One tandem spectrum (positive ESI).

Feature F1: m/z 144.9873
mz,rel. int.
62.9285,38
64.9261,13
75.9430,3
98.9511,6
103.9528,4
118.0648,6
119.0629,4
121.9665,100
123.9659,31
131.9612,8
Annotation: Likely inorganic or metal-containing ion. tR 850 s.

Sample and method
Organism or sample type: Salinispora arenicola
Acquired on: QToF Bruker Impact 2
Setting: solid culture
Material: culture extract
Strain: SH-78
Extract: ethyl acetate
Time: 14 days
Medium: A1 solid agar medium
Study: Salinispora Arenicola Culture Solide 14 jours Acetate
Accession: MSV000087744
